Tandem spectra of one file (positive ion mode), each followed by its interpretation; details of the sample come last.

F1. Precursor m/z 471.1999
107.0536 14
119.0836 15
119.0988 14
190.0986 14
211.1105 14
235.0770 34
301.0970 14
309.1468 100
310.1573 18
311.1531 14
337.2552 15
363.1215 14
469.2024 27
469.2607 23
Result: Best ion formula, uncertain: C26H31O8+. A better scan would help confirm this. Some main peaks are unassigned, so the spectrum may be mixed. Eluted at 237 s.

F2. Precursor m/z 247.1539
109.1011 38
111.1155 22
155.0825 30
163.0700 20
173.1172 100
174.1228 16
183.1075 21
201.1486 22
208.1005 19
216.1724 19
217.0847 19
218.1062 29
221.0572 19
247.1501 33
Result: Best ion formula, uncertain: C12H23O5+. A better scan would help confirm this. Some main peaks are unassigned, so the spectrum may be mixed. Eluted at 237 s.

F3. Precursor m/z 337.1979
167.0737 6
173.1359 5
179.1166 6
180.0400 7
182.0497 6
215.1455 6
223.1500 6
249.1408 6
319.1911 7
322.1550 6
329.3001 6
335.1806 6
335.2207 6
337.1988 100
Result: Best ion formula, uncertain: C15H25N6O3+. A better scan would help confirm this. Eluted at 238 s.

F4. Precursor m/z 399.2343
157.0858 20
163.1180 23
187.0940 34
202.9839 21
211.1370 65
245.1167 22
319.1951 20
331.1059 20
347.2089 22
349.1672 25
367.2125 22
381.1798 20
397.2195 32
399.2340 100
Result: The ion is C19H36NaO7+. This ion alone may not settle the call. Eluted at 239 s.

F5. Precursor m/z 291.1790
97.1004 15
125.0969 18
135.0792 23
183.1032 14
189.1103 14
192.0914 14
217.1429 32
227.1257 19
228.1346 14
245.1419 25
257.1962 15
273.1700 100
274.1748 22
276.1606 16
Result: Best ion formula, uncertain: C14H27O6+. Eluted at 240 s.
Chance of each structure for C14H26O6 [M+H]+: 13% 9-O-(2,3-dihydroxypropyl) 1-O-ethyl nonanedioate, CCOC(=O)CCCCCCCC(=O)OCC(O)CO (in silico); 87% other
Peak assignments: 97.1004 C7H13+; 125.0969 C8H13O+; 135.0792 C9H11O+; 189.1103 C9H17O4+; 217.1429 C11H21O4+ loss of C3H6O2; 227.1257 C12H19O4+ loss of C2H8O2; 273.1700 C14H25O5+ loss of H2O

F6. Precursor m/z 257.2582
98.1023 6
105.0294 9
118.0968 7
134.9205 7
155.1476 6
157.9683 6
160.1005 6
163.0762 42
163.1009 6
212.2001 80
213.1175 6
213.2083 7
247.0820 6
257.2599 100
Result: [M+H]+ of C15H32N2O, probably N-[3-(dimethylamino)propyl]decanamide, CCCCCCCCCC(=O)NCCCN(C)C. A better scan would help confirm this. Eluted at 241 s.
Chance of each structure for C15H32N2O [M+H]+: 72% N-[3-(dimethylamino)propyl]decanamide, CCCCCCCCCC(=O)NCCCN(C)C; 28% other
Peak assignments: 212.2001 C13H26NO+ loss of C2H7N; 257.2599 precursor

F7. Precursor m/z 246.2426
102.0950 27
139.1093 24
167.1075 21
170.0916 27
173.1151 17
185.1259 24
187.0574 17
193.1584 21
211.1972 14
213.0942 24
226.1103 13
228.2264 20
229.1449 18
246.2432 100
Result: Best ion formula, uncertain: C14H32NO2+. A better scan would help confirm this. Some main peaks are unassigned, so the spectrum may be mixed. Eluted at 242 s.

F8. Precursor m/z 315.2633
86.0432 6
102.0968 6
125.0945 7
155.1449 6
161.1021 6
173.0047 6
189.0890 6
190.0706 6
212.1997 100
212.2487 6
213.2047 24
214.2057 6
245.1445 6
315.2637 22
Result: The ion is C17H35N2O3+. A better scan would help confirm this. Eluted at 243 s.
Chance of each structure for C17H34N2O3 [M+H]+: 48% 2-[3-(decanoylamino)propyl-dimethylazaniumyl]acetate, CCCCCCCCCC(=O)NCCC[N+](C)(C)CC(=O)[O-]; 52% other
Peak assignments: 125.0945 C8H13O+; 155.1449 C10H19O+; 212.1997 C13H26NO+; 315.2637 precursor

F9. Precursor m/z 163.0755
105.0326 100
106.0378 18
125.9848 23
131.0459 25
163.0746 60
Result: The ion is C10H11O2+. A better scan would help confirm this. Eluted at 243 s.
Peak assignments: 105.0326 C7H5O+ loss of C3H6O; 163.0746 precursor

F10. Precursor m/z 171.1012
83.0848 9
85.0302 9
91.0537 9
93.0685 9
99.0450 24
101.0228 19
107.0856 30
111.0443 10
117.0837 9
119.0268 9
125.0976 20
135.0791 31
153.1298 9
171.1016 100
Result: Best ion formula, uncertain: C9H15O3+. Eluted at 243 s.
Chance of each structure for C9H14O3 [M+H]+: 4% CC1CC(O)C2CC(=O)OCC12; 4% 5-methyl-3-(2-oxobutyl)-dihydrofuran-2-one, CCC(=O)CC1CC(C)OC1=O; 4% 3-ethylidene-4-(2-hydroxyethyl)oxan-2-one, CC=C1C(=O)OCCC1CCO; 88% other
Peak assignments: 83.0848 C6H11+ loss of C3H4O3; 85.0302 C4H5O2+ loss of C5H10O; 91.0537 C7H7+ loss of C2H8O3; 93.0685 C7H9+ loss of C2H6O3; 99.0450 C5H7O2+ loss of C4H8O; 101.0228 C4H5O3+ loss of C5H10; 107.0856 C8H11+ loss of CH2O2 + H2O; 111.0443 C6H7O2+ loss of C3H8O; 125.0976 C8H13O+ loss of CH2O2; 135.0791 C9H11O+ loss of 2 H2O; 171.1016 precursor

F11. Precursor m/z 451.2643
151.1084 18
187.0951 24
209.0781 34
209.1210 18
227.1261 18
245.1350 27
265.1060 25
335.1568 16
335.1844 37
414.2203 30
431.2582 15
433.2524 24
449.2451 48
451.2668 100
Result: Mass differences fit H2O to 433.2524, HF to 431.2582. No confident formula. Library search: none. Eluted at 243 s.

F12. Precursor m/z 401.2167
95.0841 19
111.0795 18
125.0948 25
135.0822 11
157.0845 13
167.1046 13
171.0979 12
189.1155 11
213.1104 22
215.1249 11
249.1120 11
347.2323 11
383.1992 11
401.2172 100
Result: Best ion formula, uncertain: C20H33O8+. This ion alone may not settle the call. Eluted at 244 s.

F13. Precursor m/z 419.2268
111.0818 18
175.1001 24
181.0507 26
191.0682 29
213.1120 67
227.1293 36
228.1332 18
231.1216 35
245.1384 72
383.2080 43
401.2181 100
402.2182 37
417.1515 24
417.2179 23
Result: Best ion formula, uncertain: C20H35O9+. Eluted at 245 s.
Peak assignments: 111.0818 C7H11O+; 181.0507 C9H9O4+; 191.0682 C11H11O3+; 213.1120 C11H17O4+; 227.1293 C12H19O4+; 231.1216 C11H19O5+; 245.1384 C12H21O5+; 383.2080 C20H31O7+ loss of 2 H2O; 401.2181 C20H33O8+ loss of H2O

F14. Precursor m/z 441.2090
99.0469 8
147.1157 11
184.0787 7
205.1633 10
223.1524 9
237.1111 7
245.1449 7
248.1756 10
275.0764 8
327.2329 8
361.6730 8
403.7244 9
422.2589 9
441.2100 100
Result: The ion is C20H34NaO9+. This ion alone may not settle the call. Eluted at 245 s.

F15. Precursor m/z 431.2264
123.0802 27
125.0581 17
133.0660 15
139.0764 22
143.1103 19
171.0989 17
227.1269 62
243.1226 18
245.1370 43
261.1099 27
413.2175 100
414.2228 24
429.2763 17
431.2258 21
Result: C21H35O9+; most likely C21H34O9 as [M+H]+. No structure assigned. A better scan would help confirm this. Eluted at 246 s.
Peak assignments: 123.0802 C8H11O+; 125.0581 C7H9O2+; 133.0660 C9H9O+; 139.0764 C8H11O2+; 227.1269 C12H19O4+; 243.1226 C12H19O5+; 245.1370 C12H21O5+; 413.2175 C21H33O8+ loss of H2O; 431.2258 precursor

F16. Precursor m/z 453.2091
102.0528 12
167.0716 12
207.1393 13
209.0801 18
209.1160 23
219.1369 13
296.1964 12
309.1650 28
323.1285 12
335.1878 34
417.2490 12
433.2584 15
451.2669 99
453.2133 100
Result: Best ion formula, uncertain: C21H34NaO9+. This ion alone may not settle the call. Eluted at 247 s.

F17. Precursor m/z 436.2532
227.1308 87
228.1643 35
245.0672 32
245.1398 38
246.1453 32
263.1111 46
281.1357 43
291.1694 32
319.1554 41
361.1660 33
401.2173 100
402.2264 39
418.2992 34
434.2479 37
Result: The ion is C20H38NO9+. A better scan would help confirm this. Eluted at 248 s.
Peak assignments: 245.1398 C12H21O5+; 263.1111 C11H19O7+; 319.1554 C18H23O5+; 401.2173 C20H33O8+ loss of H2O + NH3

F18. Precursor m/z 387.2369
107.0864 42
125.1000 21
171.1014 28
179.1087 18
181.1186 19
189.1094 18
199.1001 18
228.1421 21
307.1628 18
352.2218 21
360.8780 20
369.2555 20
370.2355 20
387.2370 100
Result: The ion is C20H35O7+. This ion alone may not settle the call. Some main peaks are unassigned, so the spectrum may be mixed. Eluted at 248 s.

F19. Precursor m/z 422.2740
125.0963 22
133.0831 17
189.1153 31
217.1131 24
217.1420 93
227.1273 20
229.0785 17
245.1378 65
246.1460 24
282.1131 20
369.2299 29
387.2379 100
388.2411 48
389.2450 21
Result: The ion is C20H40NO8+. A better scan would help confirm this. Eluted at 248 s.
Peak assignments: 125.0963 C8H13O+; 217.1420 C11H21O4+; 227.1273 C12H19O4+; 245.1378 C12H21O5+; 369.2299 C20H33O6+ loss of 2 H2O + NH3; 387.2379 C20H35O7+ loss of H2O + NH3

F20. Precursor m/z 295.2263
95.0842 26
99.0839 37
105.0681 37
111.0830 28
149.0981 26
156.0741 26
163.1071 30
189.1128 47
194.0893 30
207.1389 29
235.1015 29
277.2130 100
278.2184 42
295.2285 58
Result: The ion is C18H31O3+. Eluted at 250 s.

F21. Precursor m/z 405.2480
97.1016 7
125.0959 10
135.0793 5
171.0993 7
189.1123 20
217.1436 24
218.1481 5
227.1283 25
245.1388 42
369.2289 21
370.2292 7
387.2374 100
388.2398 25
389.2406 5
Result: Best ion formula, uncertain: C20H37O8+. Eluted at 251 s.
Peak assignments: 97.1016 C7H13+; 125.0959 C8H13O+; 135.0793 C9H11O+; 189.1123 C9H17O4+; 217.1436 C11H21O4+; 227.1283 C12H19O4+; 245.1388 C12H21O5+; 369.2289 C20H33O6+ loss of 2 H2O; 387.2374 C20H35O7+ loss of H2O

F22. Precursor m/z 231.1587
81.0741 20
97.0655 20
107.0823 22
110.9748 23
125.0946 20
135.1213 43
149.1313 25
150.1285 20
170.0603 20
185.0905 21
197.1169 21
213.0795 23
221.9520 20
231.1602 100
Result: The ion is C12H23O4+. A better scan would help confirm this. Some main peaks are unassigned, so the spectrum may be mixed. Eluted at 255 s.

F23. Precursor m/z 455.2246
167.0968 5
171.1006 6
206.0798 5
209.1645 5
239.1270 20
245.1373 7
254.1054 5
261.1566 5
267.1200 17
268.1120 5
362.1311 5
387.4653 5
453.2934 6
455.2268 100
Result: The ion is C21H36NaO9+. This ion alone may not settle the call. Eluted at 258 s.

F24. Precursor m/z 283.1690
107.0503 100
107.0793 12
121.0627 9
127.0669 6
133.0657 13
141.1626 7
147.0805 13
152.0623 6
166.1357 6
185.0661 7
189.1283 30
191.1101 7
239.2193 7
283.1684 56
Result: C19H23O2+; most likely C19H22O2 as [M+H]+. No structure assigned. Eluted at 261 s.
Peak assignments: 107.0503 C7H7O+; 133.0657 C9H9O+; 147.0805 C10H11O+; 189.1283 C13H17O+ loss of C6H6O; 283.1684 precursor

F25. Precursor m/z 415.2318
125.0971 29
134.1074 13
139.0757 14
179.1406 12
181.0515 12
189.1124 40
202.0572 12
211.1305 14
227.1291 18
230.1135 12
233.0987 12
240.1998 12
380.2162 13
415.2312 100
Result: Best ion formula, uncertain: C21H35O8+. A better scan would help confirm this. Eluted at 261 s.

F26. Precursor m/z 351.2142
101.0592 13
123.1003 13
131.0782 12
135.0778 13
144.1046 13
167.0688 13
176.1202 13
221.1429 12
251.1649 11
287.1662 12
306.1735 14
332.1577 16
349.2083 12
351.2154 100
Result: Best ion formula, uncertain: C20H31O5+. A better scan would help confirm this. Some main peaks are unassigned, so the spectrum may be mixed. Eluted at 263 s.

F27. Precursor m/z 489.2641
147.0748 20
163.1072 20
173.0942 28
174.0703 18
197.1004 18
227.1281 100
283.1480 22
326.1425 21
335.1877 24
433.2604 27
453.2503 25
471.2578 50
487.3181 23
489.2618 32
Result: Mass differences fit H2O to 471.2578. Low-mass fragments fit 147.0748 C5H11N2O3+. No confident formula. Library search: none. Eluted at 265 s.

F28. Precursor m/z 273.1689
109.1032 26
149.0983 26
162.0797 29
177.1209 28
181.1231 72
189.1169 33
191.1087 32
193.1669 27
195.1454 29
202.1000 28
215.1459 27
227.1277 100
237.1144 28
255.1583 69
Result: Best ion formula, uncertain: C14H25O5+. Some main peaks are unassigned, so the spectrum may be mixed. Eluted at 267 s.

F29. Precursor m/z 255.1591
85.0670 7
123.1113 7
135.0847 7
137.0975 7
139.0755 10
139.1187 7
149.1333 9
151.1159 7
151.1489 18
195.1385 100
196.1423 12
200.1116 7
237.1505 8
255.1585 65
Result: Best ion formula, uncertain: C14H23O4+. Eluted at 268 s.
Peak assignments: 137.0975 C9H13O+; 139.0755 C8H11O2+; 149.1333 C11H17+; 151.1489 C11H19+; 195.1385 C12H19O2+ loss of C2H4O2; 237.1505 C14H21O3+ loss of H2O; 255.1585 precursor

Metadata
Source: Homo sapiens
Mass spectrometer: maXis
Material: skin swab, upper back
Clinical group: healthy
Time: Week 9
Method: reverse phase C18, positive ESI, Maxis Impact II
Project: Lululemon clothes study
MassIVE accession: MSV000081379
